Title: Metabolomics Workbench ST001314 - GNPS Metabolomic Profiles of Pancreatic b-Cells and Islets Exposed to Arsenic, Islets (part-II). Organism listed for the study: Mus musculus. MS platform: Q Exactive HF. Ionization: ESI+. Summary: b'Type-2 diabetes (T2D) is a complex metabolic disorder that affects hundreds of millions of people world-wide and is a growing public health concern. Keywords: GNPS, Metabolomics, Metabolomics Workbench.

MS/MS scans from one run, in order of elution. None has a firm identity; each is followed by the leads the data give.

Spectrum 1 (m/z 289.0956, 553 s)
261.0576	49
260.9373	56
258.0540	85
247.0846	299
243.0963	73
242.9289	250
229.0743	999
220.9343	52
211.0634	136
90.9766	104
Neutral losses: C2H2O to 247.0846, C2H4O2 to 229.0743.

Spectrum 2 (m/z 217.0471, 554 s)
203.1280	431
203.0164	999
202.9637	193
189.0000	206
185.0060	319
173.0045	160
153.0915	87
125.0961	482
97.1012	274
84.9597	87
No confident match or formula.

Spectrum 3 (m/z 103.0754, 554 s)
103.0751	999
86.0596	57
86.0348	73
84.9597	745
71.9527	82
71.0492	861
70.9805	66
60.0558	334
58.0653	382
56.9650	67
C5H11O2+; most likely C5H10O2 as [M+H]+. No structure assigned.

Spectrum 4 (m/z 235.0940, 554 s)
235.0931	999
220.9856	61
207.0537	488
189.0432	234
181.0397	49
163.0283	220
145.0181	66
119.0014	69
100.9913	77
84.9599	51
Ion formula probably C11H16NaO4+. The call may need more than this one scan.

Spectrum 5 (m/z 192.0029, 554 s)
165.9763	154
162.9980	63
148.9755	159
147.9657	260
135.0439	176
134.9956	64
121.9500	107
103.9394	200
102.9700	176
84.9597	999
Likely inorganic or metal-containing ion. Confidence 0.80.

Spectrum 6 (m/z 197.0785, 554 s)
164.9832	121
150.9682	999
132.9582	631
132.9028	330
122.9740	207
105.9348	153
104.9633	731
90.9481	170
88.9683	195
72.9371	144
Likely inorganic or metal-containing ion. Confidence 0.80.

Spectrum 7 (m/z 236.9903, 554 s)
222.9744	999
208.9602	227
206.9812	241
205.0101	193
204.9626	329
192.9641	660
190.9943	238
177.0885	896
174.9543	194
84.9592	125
Likely inorganic or metal-containing ion. Confidence 0.80.

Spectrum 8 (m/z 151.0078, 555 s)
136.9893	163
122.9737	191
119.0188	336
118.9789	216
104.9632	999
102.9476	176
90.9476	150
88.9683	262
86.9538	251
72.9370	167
Likely inorganic or metal-containing ion. Confidence 0.80.

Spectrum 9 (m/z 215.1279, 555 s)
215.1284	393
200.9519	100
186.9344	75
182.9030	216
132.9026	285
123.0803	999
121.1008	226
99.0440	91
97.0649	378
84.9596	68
Ion formula probably C11H19O4+. This scan alone may not settle the call. Confidence 0.82.
Peak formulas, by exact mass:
97.0649 = C6H9O+ (C5H10O3 lost)
99.0440 = C5H7O2+ (C6H12O2 lost)
121.1008 = C9H13+ (C2H6O4 lost)
123.0803 = C8H11O+ (C3H8O3 lost)
215.1284 = C11H19O4+ (precursor)

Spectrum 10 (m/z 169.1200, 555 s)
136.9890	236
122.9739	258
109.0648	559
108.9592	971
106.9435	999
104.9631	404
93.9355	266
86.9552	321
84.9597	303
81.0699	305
Not annotated.

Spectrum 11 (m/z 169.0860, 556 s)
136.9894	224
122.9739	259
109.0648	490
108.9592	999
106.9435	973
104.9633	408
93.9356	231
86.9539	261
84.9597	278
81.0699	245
C9H13O3+; most likely C9H12O3 as [M+H]+. No structure assigned. Some main peaks are unassigned, so the spectrum may be mixed.

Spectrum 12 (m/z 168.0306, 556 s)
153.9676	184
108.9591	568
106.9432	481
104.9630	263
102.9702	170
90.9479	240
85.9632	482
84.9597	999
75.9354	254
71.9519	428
Likely inorganic or metal-containing ion. Confidence 0.80.

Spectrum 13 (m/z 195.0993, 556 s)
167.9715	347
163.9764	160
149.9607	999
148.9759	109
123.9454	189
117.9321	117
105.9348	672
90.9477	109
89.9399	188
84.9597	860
Likely inorganic or metal-containing ion. Confidence 0.80.

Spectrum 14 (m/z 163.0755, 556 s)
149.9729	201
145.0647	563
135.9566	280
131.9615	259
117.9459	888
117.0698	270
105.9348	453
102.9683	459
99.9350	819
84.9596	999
Likely inorganic or metal-containing ion. Confidence 0.80.

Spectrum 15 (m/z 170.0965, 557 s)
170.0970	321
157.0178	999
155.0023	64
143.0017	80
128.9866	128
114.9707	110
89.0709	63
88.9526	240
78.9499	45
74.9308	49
Ion formula probably C12H12N+. Some main peaks are unassigned, so the spectrum may be mixed.
